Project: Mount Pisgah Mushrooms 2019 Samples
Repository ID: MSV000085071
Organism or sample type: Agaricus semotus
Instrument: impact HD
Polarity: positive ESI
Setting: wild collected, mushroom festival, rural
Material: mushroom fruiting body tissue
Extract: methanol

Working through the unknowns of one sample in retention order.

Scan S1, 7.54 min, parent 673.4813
m/z 95.055 h 104
m/z 107.057 h 68
m/z 109.073 h 109
m/z 123.091 h 120
m/z 133.077 h 95
m/z 135.092 h 78
m/z 149.110 h 71
m/z 154.988 h 161 annotation C6H4O3P+
m/z 261.205 h 194 annotation C14H29O4+
m/z 263.223 h 90 annotation C14H31O4+
m/z 313.264 h 246
m/z 317.237 h 73
m/z 335.246 h 70
m/z 337.263 h 77
m/z 533.459 h 85 annotation C34H61O4+ loss of C3H9O4P
m/z 573.484 h 433
m/z 574.490 h 134
m/z 575.502 h 999 annotation C37H67O4+ loss of H3PO4
m/z 576.505 h 382
m/z 577.510 h 94
m/z 671.377 h 66
m/z 671.482 h 255
Annotation: Likely formula C37H69O8P ([M+H]+, ion C37H70O8P+).

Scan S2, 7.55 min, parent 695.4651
m/z 95.056 h 158
m/z 109.073 h 116
m/z 120.939 h 291
m/z 123.090 h 138
m/z 135.092 h 118
m/z 261.207 h 149 annotation C14H29O4+
m/z 263.222 h 138 annotation C14H31O4+
m/z 279.217 h 89 annotation C14H31O5+
m/z 337.263 h 400
m/z 338.268 h 110
m/z 353.259 h 146
m/z 439.218 h 90
m/z 575.502 h 859 annotation C35H68NaO4+ loss of C2HO4P
m/z 576.508 h 348
m/z 577.509 h 107
m/z 597.486 h 999 annotation C37H66NaO4+ loss of H3PO4
m/z 598.488 h 465
m/z 599.498 h 319 annotation C37H68NaO4+ loss of HO4P
m/z 600.505 h 135
m/z 615.502 h 249
m/z 616.497 h 87
m/z 695.463 h 560 annotation precursor
Annotation: Probably PA 34:2, C37H69O8P, as [M+Na]+.

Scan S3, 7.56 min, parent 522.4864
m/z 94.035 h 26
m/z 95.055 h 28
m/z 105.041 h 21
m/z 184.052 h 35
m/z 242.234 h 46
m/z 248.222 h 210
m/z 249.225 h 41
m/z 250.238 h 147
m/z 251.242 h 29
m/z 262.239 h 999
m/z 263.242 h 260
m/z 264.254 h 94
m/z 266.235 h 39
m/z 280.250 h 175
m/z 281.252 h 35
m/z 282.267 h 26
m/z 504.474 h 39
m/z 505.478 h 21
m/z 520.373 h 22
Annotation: Ranked ion formulas (unconfirmed): C33H64NO3+ (score 0.64, explains 33%). Top candidate: [M+H]+ of C33H63NO3. If C33H64NO3+: peaks explained: 262.239 C14H32NO3+, 248.222 C13H30NO3+.
